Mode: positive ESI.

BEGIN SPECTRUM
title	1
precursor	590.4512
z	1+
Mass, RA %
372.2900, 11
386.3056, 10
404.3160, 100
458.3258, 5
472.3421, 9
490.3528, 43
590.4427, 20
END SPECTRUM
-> Formula candidates: C34H60N3O5+ (score 0.09, explains 94%). Retention 9.5 min.

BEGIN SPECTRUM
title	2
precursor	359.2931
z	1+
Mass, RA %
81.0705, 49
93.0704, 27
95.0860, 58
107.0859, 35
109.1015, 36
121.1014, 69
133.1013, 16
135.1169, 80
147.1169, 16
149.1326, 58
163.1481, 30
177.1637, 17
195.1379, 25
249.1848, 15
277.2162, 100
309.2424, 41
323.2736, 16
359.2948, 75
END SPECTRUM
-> Tentatively Lithocholic acid, CC(CCC(=O)O)C1CCC2C3CCC4CC(O)CCC4(C)C3CCC12C (C24H40O3, [M+H-H2O]+). Class: Steroids and steroid derivatives. Retention 9.6 min.
Peak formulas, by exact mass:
m/z 359.2948 C24H39O2+ precursor
m/z 323.2736 C24H35+
m/z 277.2162 C18H29O2+
m/z 249.1848 C16H25O2+
m/z 195.1379 C12H19O2+
m/z 177.1637 C13H21+
m/z 163.1481 C12H19+
m/z 149.1326 C11H17+
m/z 147.1169 C11H15+
m/z 135.1169 C10H15+
m/z 133.1013 C10H13+
m/z 121.1014 C9H13+
m/z 109.1015 C8H13+
m/z 107.0859 C8H11+
m/z 95.0860 C7H11+
m/z 93.0704 C7H9+
m/z 81.0705 C6H9+
Candidates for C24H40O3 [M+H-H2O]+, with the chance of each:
Lithocholic acid, CC(CCC(=O)O)C1CCC2C3CCC4CC(O)CCC4(C)C3CCC12C 0.59
CC(CCC(=O)O)C1CCC2C3CCC4CCCC(O)C4(C)C3CCC12C 0.04
7alpha-Hydroxy-5beta-cholan-24-oic Acid, CC(CCC(=O)O)C1CCC2C3C(O)CC4CCCCC4(C)C3CCC12C 0.03
not listed 0.34

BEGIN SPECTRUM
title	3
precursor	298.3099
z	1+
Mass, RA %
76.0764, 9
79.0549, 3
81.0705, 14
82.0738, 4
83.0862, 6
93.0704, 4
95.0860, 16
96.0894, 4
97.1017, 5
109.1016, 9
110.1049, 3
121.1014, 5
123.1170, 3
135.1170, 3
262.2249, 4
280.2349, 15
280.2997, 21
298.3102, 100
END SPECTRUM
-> Best ion formula, uncertain: C19H40NO+. Retention 9.6 min.
Peak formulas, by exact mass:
m/z 298.3102 C19H40NO+ precursor
m/z 280.2997 C19H38N+
m/z 135.1170 C10H15+
m/z 123.1170 C9H15+
m/z 121.1014 C9H13+
m/z 109.1016 C8H13+
m/z 97.1017 C7H13+
m/z 95.0860 C7H11+
m/z 93.0704 C7H9+
m/z 83.0862 C6H11+
m/z 81.0705 C6H9+
m/z 79.0549 C6H7+
m/z 76.0764 C3H10NO+

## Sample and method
Organism or sample type: Mus musculus
Acquired on: Q Exactive
Preparation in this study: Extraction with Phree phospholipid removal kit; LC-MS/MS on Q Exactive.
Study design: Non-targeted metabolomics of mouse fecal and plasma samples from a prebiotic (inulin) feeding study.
Extract: Phree phospholipid removal kit
Treatment: inulin prebiotic
Material: feces
Study: Plasma and Fecal Samples
Accession: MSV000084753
